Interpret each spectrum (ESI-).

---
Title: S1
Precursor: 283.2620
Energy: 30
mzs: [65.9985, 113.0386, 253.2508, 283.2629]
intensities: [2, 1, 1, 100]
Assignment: Composition C18H35O2-; not identified further. This scan alone may not settle the call. It comes off at 43 s.

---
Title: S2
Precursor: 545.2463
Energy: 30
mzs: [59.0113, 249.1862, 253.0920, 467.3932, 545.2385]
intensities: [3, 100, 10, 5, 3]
ion: [null, "C16H25O2-", "C9H17O8-", null, null]
Assignment: Likely the lipid MGMG 18:5 (C27H42O9, [M+Cl]-). This ion alone may not settle the call. It comes off at 43 s.

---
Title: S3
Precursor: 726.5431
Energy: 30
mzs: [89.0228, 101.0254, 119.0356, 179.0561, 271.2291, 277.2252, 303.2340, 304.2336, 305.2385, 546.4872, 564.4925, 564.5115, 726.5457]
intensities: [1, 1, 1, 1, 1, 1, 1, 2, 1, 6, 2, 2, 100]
ion: ["C3H5O3-", "C4H5O3-", "C4H7O4-", "C6H11O6-", "C16H31O3-", null, "C20H31O2-", null, null, "C35H64NO3- (loss of C6H12O6)", "C35H66NO4- (loss of C6H10O5)", "C39H66NO- (loss of C2H10O8)", "C41H76NO9- (precursor)"]
Assignment: Likely formula C41H77NO9 ([M-H]-, ion C41H76NO9-). Likely class: Sphingolipids. This scan alone may not settle the call. It comes off at 43 s.

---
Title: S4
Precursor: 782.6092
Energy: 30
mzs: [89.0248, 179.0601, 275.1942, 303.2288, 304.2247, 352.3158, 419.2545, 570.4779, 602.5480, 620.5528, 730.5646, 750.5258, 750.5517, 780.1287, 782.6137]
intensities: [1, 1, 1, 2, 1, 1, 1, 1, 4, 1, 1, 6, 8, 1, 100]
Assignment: Tentative composition C45H84NO9-. It comes off at 43 s.

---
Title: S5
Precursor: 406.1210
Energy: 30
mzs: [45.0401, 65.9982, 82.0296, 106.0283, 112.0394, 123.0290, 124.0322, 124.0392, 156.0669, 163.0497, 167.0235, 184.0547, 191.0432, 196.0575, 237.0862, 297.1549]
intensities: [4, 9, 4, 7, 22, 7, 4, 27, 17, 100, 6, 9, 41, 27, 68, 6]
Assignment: Ranked ion formulas (unconfirmed): C16H25NO9P- (97% of fragment height). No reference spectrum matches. It comes off at 44 s.

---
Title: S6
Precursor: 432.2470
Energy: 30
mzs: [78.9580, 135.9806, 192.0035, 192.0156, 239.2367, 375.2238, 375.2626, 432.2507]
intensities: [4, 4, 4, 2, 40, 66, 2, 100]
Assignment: Likely formula C21H40NO6P ([M-H]-, ion C21H39NO6P-). It comes off at 44 s.

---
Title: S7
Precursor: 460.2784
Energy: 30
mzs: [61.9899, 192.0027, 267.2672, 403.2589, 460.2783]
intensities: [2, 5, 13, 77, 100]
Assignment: Ranked ion formulas (unconfirmed): C23H43NO6P- (94% of fragment height); C25H38N3O5- (83% of fragment height). If right, neutral C23H44NO6P, [M-H]-. Under C23H43NO6P-: peaks explained: 403.2589 C21H40O5P-, 267.2672 C18H35O-. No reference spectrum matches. It comes off at 44 s.

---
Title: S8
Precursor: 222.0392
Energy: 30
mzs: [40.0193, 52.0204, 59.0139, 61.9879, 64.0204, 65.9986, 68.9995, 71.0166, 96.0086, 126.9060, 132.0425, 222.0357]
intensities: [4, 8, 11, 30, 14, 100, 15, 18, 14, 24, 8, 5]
ion: ["C2H2N- (loss of C8H6O5)", "C3H2N- (loss of C7H6O5)", "C2H3O2- (loss of C8H5NO3)", null, "C4H2N- (loss of C6H6O5)", "C3NO- (loss of C7H8O4)", "C3HO2- (loss of C7H7NO3)", null, "C4H2NO2- (loss of C6H6O3)", null, null, null]
Assignment: Tentative composition C10H8NO5-. This scan alone may not settle the call. It comes off at 44 s.

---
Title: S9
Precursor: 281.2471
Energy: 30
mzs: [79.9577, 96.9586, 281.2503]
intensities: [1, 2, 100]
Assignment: Composition C18H33O2-; not identified further. This scan alone may not settle the call. It comes off at 45 s.

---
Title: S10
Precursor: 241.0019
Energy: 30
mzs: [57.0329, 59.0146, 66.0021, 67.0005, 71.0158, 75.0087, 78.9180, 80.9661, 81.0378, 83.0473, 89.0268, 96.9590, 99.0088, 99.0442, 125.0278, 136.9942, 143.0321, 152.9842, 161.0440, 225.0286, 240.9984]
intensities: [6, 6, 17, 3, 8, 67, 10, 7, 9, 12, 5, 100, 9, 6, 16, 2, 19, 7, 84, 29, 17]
ion: ["C3H5O- (loss of C3H4O7S)", "C2H3O2- (loss of C4H6O6S)", null, null, null, "C2H3O3- (loss of C4H6O5S)", null, "HO3S- (loss of C6H8O5)", null, null, null, "HO4S- (loss of C6H8O4)", "C4H3O3- (loss of C2H6O5S)", "C5H7O2- (loss of CH2O6S)", "C3H9O3S- (loss of C3O5)", null, null, null, "C6H9O5- (loss of SO3)", null, null]
Assignment: Tentative composition C6H9O8S-. This ion alone may not settle the call. It comes off at 45 s.

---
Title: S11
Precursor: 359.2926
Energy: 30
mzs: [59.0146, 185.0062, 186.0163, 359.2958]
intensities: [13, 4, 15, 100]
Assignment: Tentative composition C22H40NaO2-. This ion alone may not settle the call. It comes off at 46 s.

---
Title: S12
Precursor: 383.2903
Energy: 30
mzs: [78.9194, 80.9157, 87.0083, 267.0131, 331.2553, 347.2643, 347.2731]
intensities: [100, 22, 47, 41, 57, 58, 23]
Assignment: Neutral losses: 2 H2O to 347.2731. Low-mass fragments fit 87.0083 C3H3O3-. No formula scored well. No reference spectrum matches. It comes off at 46 s.

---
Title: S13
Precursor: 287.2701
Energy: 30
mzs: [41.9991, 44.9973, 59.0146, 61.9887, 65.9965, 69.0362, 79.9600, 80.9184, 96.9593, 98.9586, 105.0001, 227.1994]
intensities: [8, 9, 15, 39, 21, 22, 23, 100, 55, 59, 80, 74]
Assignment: Low-mass fragments fit 69.0362 C4H5O-, 59.0146 C2H3O2-. No formula scored well. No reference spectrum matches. It comes off at 47 s.

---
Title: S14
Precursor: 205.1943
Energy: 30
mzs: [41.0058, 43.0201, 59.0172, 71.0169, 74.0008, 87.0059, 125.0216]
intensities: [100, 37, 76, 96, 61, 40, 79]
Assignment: Tentative composition C15H25-. This ion alone may not settle the call. Some main peaks are unassigned, so the spectrum may be mixed. It comes off at 47 s.

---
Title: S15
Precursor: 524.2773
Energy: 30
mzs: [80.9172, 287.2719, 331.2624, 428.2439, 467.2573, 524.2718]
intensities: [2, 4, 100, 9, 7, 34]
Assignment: Ranked ion formulas (unconfirmed): C27H43NO7P- (94% of fragment height). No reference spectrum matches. It comes off at 48 s.

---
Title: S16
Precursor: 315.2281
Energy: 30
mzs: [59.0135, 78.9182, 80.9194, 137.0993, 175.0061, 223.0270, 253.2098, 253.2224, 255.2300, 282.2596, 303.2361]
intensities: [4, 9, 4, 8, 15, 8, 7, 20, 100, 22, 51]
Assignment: Tentative composition C19H32NaO2-. This ion alone may not settle the call. Some main peaks are unassigned, so the spectrum may be mixed. It comes off at 48 s.

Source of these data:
Organism listed for the study: Galaxea fascicularis, Clavularia inflata
Mass spectrometer: ABI Sciex 6600 TripleTOF
Run details: time: 72 h; material: whole coral holobiont; method: HILIC, negative mode; treatment: control (27 °C); chromatography: HILIC; ACQUITY UPLC BEH Amide (100 x 2.1mm,1.7um)
Project: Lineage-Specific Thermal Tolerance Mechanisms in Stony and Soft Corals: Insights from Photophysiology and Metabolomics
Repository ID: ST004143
